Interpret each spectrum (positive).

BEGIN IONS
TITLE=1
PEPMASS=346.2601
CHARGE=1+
344.331 100
283.190 50 C16H27O4+ loss of C2H9NO
265.180 46 C16H25O3+ loss of C2H11NO2
297.206 33 C17H29O4+ loss of CH7NO
95.086 27 C7H11+
109.102 26 C8H13+
237.185 25 C15H25O2+
81.070 25 C6H9+
247.169 23 C16H23O2+ loss of C2H13NO3
155.107 22 C9H15O2+
209.190 19 C14H25O+
121.101 18
93.070 16 C7H9+
133.101 16 C10H13+
119.086 16 C9H11+
107.086 15 C8H11+
313.179 13
123.117 13 C9H15+
83.086 13 C6H11+
147.117 12 C11H15+
135.117 12 C10H15+
229.159 12 C16H21O+
137.096 12 C9H13O+
187.148 11 C14H19+
145.101 11 C11H13+
285.185 11
67.055 11 C5H7+
97.102 11 C7H13+
149.132 11 C11H17+
315.196 10
99.044 10 C5H7O2+
113.060 10 C6H9O2+
69.071 10 C5H9+
201.164 10 C15H21+
271.169 10
219.174 10 C15H23O+
END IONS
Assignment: Ion C18H36NO5+, likely [M+NH4]+ of C18H32O5; structure open. Estimated probability 0.82. Retention time: 10.5 min.

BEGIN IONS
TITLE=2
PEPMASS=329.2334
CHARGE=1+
169.105 100
229.126 47
327.194 39
279.195 31 C17H27O3+ loss of CH6O2
95.086 30 C7H11+
246.152 29
135.117 27 C10H15+
81.071 26 C6H9+
109.102 24 C8H13+
121.101 22
281.211 22 C17H29O3+ loss of CH4O2
263.201 19 C17H27O2+ loss of CH6O3
270.189 18
265.216 17 C17H29O2+ loss of CH2O2 + H2O
261.185 16 C17H25O2+ loss of CH8O3
153.091 16 C9H13O2+
57.071 15 C4H9+
133.101 14 C10H13+
107.086 14 C8H11+
215.179 14 C16H23+
265.180 13 C16H25O3+ loss of C2H8O2
69.071 13 C5H9+
123.117 12 C9H15+
93.070 12 C7H9+
67.055 12 C5H7+
97.102 12 C7H13+
297.185 11
119.086 11 C9H11+
83.086 11 C6H11+
233.190 10 C16H25O+ loss of C2H8O4
269.154 10
149.133 10 C11H17+
85.065 9 C5H9O+
251.201 9 C16H27O2+ loss of C2H6O3
149.096 9 C10H13O+
283.190 9 C16H27O4+ loss of C2H6O
END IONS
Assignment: Ion C18H33O5+, likely [M+H]+ of C18H32O5; structure open. A better scan would help confirm this. Estimated probability 0.82. Retention time: 10.5 min.

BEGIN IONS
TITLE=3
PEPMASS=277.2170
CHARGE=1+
277.216 100 C18H29O2+ (precursor)
245.175 64
149.133 38 C11H17+
93.070 29 C7H9+
149.023 28
95.086 27 C7H11+
135.117 27 C10H15+
275.201 26
81.071 25 C6H9+
107.086 25 C8H11+
121.101 23
109.102 21 C8H13+
133.101 19 C10H13+
167.143 18 C11H19O+
159.117 16 C12H15+
147.117 15 C11H15+
119.086 15 C9H11+
79.055 13 C6H7+
161.133 13 C12H17+
69.071 12 C5H9+
67.055 11 C5H7+
247.169 11 C16H23O2+ loss of C2H6
83.086 11 C6H11+
105.070 11 C8H9+
145.101 11 C11H13+
246.178 11
177.128 10 C12H17O+
123.117 9 C9H15+
259.206 9 C18H27O+ loss of H2O
163.112 9 C11H15O+
149.096 9 C10H13O+
131.086 8 C10H11+
137.096 8 C9H13O+
97.065 8 C6H9O+
163.148 7 C12H19+
173.133 7 C13H17+
END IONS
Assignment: The ion is C18H29O2+. Possibly formed in the source. Estimated probability 1.00. Retention time: 10.4 min.

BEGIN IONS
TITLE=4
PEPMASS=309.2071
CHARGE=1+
277.216 100
277.180 44 C17H25O3+ loss of CH4O
95.086 31 C7H11+
209.117 29 C12H17O3+
81.070 29 C6H9+
165.128 26 C11H17O+
133.101 24 C10H13+
121.101 24
135.117 23 C10H15+
109.102 23 C8H13+
69.071 22 C5H9+
307.227 22
147.117 21 C11H15+
221.117 19 C13H17O3+ loss of C5H12O
93.070 19 C7H9+
107.086 19 C8H11+
278.220 17
67.055 16 C5H7+
83.086 16 C6H11+
193.123 16 C12H17O2+
85.102 15 C6H13+
57.071 15 C4H9+
151.112 14 C10H15O+
97.102 13 C7H13+
119.086 13 C9H11+
149.133 13 C11H17+
123.117 13 C9H15+
163.112 12 C11H15O+
105.070 11 C8H9+
203.107 11
125.096 11 C8H13O+
309.206 11 C18H29O4+ (precursor)
85.029 10 C4H5O2+
161.132 10 C12H17+
275.201 10
175.112 10 C12H15O+
END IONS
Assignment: The ion is C18H29O4+. Estimated probability 0.99. Retention time: 10.6 min.

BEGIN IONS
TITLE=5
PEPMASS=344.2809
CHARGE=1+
311.164 100
269.154 68
295.227 51 C18H31O3+ loss of CH7NO
277.216 44 C18H29O2+ loss of CH9NO2
189.112 40 C9H17O4+
83.086 35 C6H11+
125.096 34 C8H13O+
109.102 32 C8H13+
95.086 32 C7H11+
81.071 31 C6H9+
309.242 27 C19H33O3+ loss of H2O + NH3
203.128 25 C10H19O4+
121.101 24
107.086 23 C8H11+
133.101 22 C10H13+
97.102 22 C7H13+
69.071 22 C5H9+
312.168 20
93.070 20 C7H9+
283.190 19
119.086 19 C9H11+
283.170 19
111.081 18 C7H11O+
67.055 17 C5H7+
149.133 17 C11H17+
145.101 17 C11H13+
285.186 17
139.075 16 C8H11O2+
135.117 16 C10H15+
297.206 16
55.055 15 C4H7+
267.232 15 C17H31O2+ loss of C2H7NO2
159.117 15 C12H15+
147.117 14 C11H15+
135.081 14 C9H11O+
137.096 14 C9H13O+
END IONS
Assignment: Best ion formula, uncertain: C19H38NO4+. Estimated probability 0.80. Retention time: 10.6 min.

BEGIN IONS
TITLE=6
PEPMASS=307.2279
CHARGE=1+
307.226 100 C19H31O3+ (precursor)
274.189 81
273.185 75 C18H25O2+ loss of CH6O
277.216 44 C18H29O2+ loss of CH2O
275.202 41 C18H27O2+ loss of CH4O
161.096 36 C11H13O+
277.180 31 C17H25O3+ loss of C2H6
95.086 28 C7H11+
133.101 27 C10H13+
109.102 26 C8H13+
81.070 25 C6H9+
107.086 23 C8H11+
305.303 23
119.086 22 C9H11+
121.101 22
147.117 20 C11H15+
145.101 18 C11H13+
93.070 18 C7H9+
209.117 17 C12H17O3+ loss of C7H14
135.117 17 C10H15+
69.071 16 C5H9+
83.086 16 C6H11+
67.055 15 C5H7+
151.112 15 C10H15O+
123.117 14 C9H15+
163.112 14 C11H15O+
175.112 14 C12H15O+
159.117 14 C12H15+
97.102 13 C7H13+
149.096 13 C10H13O+
131.086 13 C10H11+
245.190 13 C17H25O+ loss of C2H6O2
305.211 12
105.070 12 C8H9+
161.133 11 C12H17+
57.071 11 C4H9+
END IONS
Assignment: Ion C19H31O3+, likely [M+H]+ of C19H30O3; structure open. A better scan would help confirm this. Estimated probability 0.78. Retention time: 10.6 min.

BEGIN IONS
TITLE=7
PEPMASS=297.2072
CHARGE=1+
249.185 100 C16H25O2+ loss of CH4O2
297.206 51 C17H29O4+ (precursor)
186.222 39
123.117 39 C9H15+
109.102 33 C8H13+
95.086 31 C7H11+
223.169 29 C14H23O2+ loss of C3H6O2
57.071 28 C4H9+
121.101 27
267.196 23 C16H27O3+ loss of CH2O
81.071 22 C6H9+
203.180 22 C15H23+ loss of C2H6O4
265.180 21 C16H25O3+ loss of CH4O
71.086 21 C5H11+
133.101 20 C10H13+
107.086 19 C8H11+
83.086 18 C6H11+
69.071 18 C5H9+
147.117 18 C11H15+
221.190 17 C15H25O+ loss of C2H4O3
97.102 17 C7H13+
219.174 17 C15H23O+ loss of C2H6O3
135.117 17 C10H15+
177.164 17 C13H21+
247.169 17 C16H23O2+ loss of CH6O2
295.227 15
93.070 15 C7H9+
263.200 14
85.102 14 C6H13+
137.133 14 C10H17+
167.107 14 C10H15O2+
149.133 13 C11H17+
67.055 12 C5H7+
137.096 12 C9H13O+
263.164 12 C16H23O3+ loss of CH6O
165.164 11 C12H21+
END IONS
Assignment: Best ion formula, uncertain: C17H29O4+. Estimated probability 0.86. Retention time: 10.3 min.

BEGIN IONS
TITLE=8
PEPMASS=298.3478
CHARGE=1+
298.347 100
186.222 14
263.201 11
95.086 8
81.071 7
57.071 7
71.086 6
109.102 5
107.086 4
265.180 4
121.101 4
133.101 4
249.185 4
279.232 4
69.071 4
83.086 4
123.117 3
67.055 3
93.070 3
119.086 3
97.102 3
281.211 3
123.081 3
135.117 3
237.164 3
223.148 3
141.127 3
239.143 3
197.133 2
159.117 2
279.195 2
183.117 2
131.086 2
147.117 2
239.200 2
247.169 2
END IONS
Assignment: Best ion formula, uncertain: C20H44N+. Retention time: 10.6 min.

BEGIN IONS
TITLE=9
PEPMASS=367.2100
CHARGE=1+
367.209 100 C18H32NaO6+ (precursor)
365.230 34
217.195 32 C16H25+
95.086 30 C7H11+
235.206 29 C16H27O+
81.071 26 C6H9+
109.101 19 C8H13+
133.101 19 C10H13+
69.071 19 C5H9+
147.117 17 C11H15+
83.086 17 C6H11+
121.101 17
97.102 16 C7H13+
161.132 15 C12H17+
119.086 14 C9H11+
135.117 14 C10H15+
107.086 12 C8H11+
123.117 11 C9H15+
67.055 11 C5H7+
93.070 11 C7H9+
137.096 11 C9H13O+
55.055 9 C4H7+
57.071 9 C4H9+
365.267 9
335.182 8 C17H28NaO5+ loss of CH4O
299.203 8
137.133 8 C10H17+
151.148 8 C11H19+
317.211 8
149.133 8 C11H17+
165.127 8 C11H17O+
109.065 7 C7H9O+
111.117 7 C8H15+
151.112 7 C10H15O+
79.055 6 C6H7+
171.117 6 C13H15+
END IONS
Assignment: Ion C18H32NaO6+, likely [M+Na]+ of C18H32O6; structure open. Another ion of the same compound would help confirm this. Estimated probability 0.86. Retention time: 10.4 min.

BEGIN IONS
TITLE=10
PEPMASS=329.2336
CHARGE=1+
283.190 100 C16H27O4+ loss of C2H6O
265.180 66 C16H25O3+ loss of C2H8O2
195.174 44 C13H23O+
281.211 42 C17H29O3+ loss of CH4O2
263.201 21 C17H27O2+ loss of CH6O3
284.194 18
237.185 18 C15H25O2+ loss of C3H8O3
95.086 17 C7H11+
81.071 15 C6H9+
121.101 14
109.102 13 C8H13+
247.169 12 C16H23O2+ loss of C2H10O3
135.117 11 C10H15+
145.101 10 C11H13+
125.060 10 C7H9O2+
93.070 10 C7H9+
107.086 10 C8H11+
266.183 9
133.101 8 C10H13+
83.086 8 C6H11+
113.060 8 C6H9O2+
123.117 7 C9H15+
119.086 7 C9H11+
69.071 7 C5H9+
97.065 7 C6H9O+
177.164 7 C13H21+
196.178 7
201.164 7 C15H21+
297.206 7 C17H29O4+ loss of CH4O
269.211 7 C16H29O3+ loss of C2H4O2
211.148 6 C16H19+
149.096 6 C10H13O+
295.227 6
229.159 6 C16H21O+
135.081 6 C9H11O+
137.096 6 C9H13O+
END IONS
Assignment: Ion C18H33O5+, likely [M+H]+ of C18H32O5; structure open. Estimated probability 0.87. Retention time: 10.4 min.

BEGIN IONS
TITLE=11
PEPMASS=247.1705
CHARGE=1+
247.169 100 C16H23O2+ (precursor)
124.087 40
221.190 29
133.101 27 C10H13+
95.086 23 C7H11+
147.117 23 C11H15+
203.180 23 C15H23+ loss of CO2
119.086 22 C9H11+
135.117 20 C10H15+
121.101 19
231.174 18
187.148 18 C14H19+ loss of C2H4O2
145.101 17 C11H13+
137.096 16 C9H13O+
81.070 16 C6H9+
123.081 15 C8H11O+
107.086 15 C8H11+
93.070 15 C7H9+
173.133 14 C13H17+ loss of C3H6O2
105.070 14 C8H9+
109.102 14 C8H13+
159.117 13 C12H15+ loss of C4H8O2
131.086 13 C10H11+
229.159 12 C16H21O+ loss of H2O
213.164 12
161.133 12 C12H17+ loss of C4H6O2
245.190 12
201.164 11 C15H21+ loss of CH2O2
161.096 10 C11H13O+ loss of C5H10O
149.096 10 C10H13O+ loss of C6H10O
171.117 10 C13H15+ loss of C3H8O2
165.127 10 C11H17O+ loss of C5H6O
149.133 10 C11H17+ loss of C5H6O2
151.112 10 C10H15O+ loss of C6H8O
187.112 10 C13H15O+ loss of C3H8O
67.055 9 C5H7+
END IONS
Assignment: The ion is C16H23O2+. Estimated probability 0.99. Retention time: 10.4 min.

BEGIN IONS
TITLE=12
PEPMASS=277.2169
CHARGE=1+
277.216 100 C18H29O2+ (precursor)
149.023 53
121.101 25
95.086 22 C7H11+
135.117 21 C10H15+
81.070 20 C6H9+
93.070 18 C7H9+
107.086 17 C8H11+
137.060 17 C8H9O2+
109.102 14 C8H13+
133.101 14 C10H13+
149.133 13 C11H17+
275.201 13
147.117 12 C11H15+
67.055 12 C5H7+
69.071 11 C5H9+
119.086 11 C9H11+
259.206 10 C18H27O+ loss of H2O
161.132 9 C12H17+
57.071 9 C4H9+
79.055 9 C6H7+
105.070 9 C8H9+
123.117 8 C9H15+
123.081 8 C8H11O+
83.086 8 C6H11+
145.101 8 C11H13+
165.127 7 C11H17O+
149.096 7 C10H13O+
111.081 6 C7H11O+
159.117 6 C12H15+
131.086 6 C10H11+
163.112 6 C11H15O+
109.065 6 C7H9O+
175.148 6 C13H19+
91.055 6 C7H7+
97.065 6 C6H9O+
END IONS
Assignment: The ion is C18H29O2+. Possibly formed in the source. Estimated probability 1.00. Retention time: 10.6 min.

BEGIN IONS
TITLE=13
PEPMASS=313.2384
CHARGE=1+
263.201 100 C17H27O2+ loss of CH6O2
264.204 19
235.206 15 C16H27O+ loss of C2H6O3
95.086 9 C7H11+
281.211 8 C17H29O3+ loss of CH4O
81.070 8 C6H9+
57.071 7 C4H9+
109.102 7 C8H13+
83.086 7 C6H11+
217.195 7 C16H25+ loss of C2H8O4
133.101 6 C10H13+
91.055 6 C7H7+
69.071 6 C5H9+
245.190 6 C17H25O+ loss of CH8O3
121.101 5
147.117 5 C11H15+
71.086 5 C5H11+
107.086 5 C8H11+
161.132 5 C12H17+
123.117 5 C9H15+
165.128 5 C11H17O+
135.117 4 C10H15+
227.180 4 C17H23+ loss of CH10O4
296.331 4
97.102 4 C7H13+
67.055 4
119.086 4
93.070 4
299.221 4
149.133 4
295.227 4
151.112 4
62.061 3
137.096 3
179.143 3
159.117 3
END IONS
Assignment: A weak lead: FA 17:2;O2 methyl ester, C18H32O4, [M+H]+. Estimated probability 0.52. Retention time: 10.6 min.

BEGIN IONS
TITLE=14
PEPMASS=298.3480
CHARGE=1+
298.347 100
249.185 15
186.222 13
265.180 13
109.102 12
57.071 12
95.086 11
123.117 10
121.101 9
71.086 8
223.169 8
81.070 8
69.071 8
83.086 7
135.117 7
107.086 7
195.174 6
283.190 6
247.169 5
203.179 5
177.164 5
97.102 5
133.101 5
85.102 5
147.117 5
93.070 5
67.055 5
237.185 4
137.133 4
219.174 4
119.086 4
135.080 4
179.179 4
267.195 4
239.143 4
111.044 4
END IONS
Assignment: Best ion formula, uncertain: C20H44N+. Retention time: 10.4 min.

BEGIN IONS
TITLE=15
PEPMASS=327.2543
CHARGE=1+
283.190 100 C16H27O4+ loss of C3H8
95.086 72 C7H11+
265.180 65 C16H25O3+ loss of C3H10O
81.071 64 C6H9+
109.102 55 C8H13+
121.101 54
263.164 54
263.201 51 C17H27O2+ loss of C2H8O2
83.086 44 C6H11+
107.086 42 C8H11+
135.117 42 C10H15+
147.117 41 C11H15+
195.174 39 C13H23O+
133.101 38 C10H13+
69.071 36 C5H9+
67.055 34 C5H7+
93.070 34 C7H9+
119.086 34 C9H11+
295.190 33
97.102 27 C7H13+
145.101 27 C11H13+
123.117 25 C9H15+
137.096 25 C9H13O+
149.096 24 C10H13O+
267.175 24
159.117 24 C12H15+
267.138 24
57.071 23 C4H9+
295.227 23 C18H31O3+ loss of CH4O
277.217 23 C18H29O2+ loss of CH6O2
295.169 23
105.070 22 C8H9+
165.128 21 C11H17O+
98.985 21
123.081 21 C8H11O+
171.117 20 C13H15+
END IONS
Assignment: Ion C19H35O4+, likely [M+H]+ of C19H34O4; structure open. Estimated probability 0.83. Retention time: 10.3 min.

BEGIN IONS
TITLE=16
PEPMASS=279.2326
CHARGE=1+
149.023 100
263.201 71 C17H27O2+ loss of CH4
279.232 31 C18H31O2+ (precursor)
277.216 27
95.086 27 C7H11+
81.070 22 C6H9+
57.071 21 C4H9+
121.101 20
109.102 17 C8H13+
135.117 15 C10H15+
93.070 13 C7H9+
107.086 13 C8H11+
69.071 12 C5H9+
67.055 11 C5H7+
123.117 11 C9H15+
251.143 11
119.086 10 C9H11+
133.101 9 C10H13+
235.206 9 C16H27O+ loss of C2H4O
147.117 9 C11H15+
249.185 8 C16H25O2+ loss of C2H6
149.133 8 C11H17+
123.081 8 C8H11O+
151.112 7 C10H15O+
150.027 7
83.086 7 C6H11+
79.055 7 C6H7+
97.065 7 C6H9O+
161.133 7 C12H17+
105.070 6 C8H9+
131.086 6 C10H11+
247.169 6
165.127 5 C11H17O+
145.101 5 C11H13+
55.055 5 C4H7+
261.186 5
END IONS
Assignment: The ion is C18H31O2+. Estimated probability 1.00. Retention time: 10.6 min.

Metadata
Listed for the study as a whole: Synechococcus, environmental samples
MS platform: Q Exactive HF-X
Preparation in this study: Solid-phase extracted (PPL) marine DOM samples; LC-MS/MS on Q Exactive HF-X, positive ionisation, MS2 acquisition.
Method: positive mode, MS2, Q Exactive HF-X
Project: DOM Interlab-LCMS 2021 - lab 18
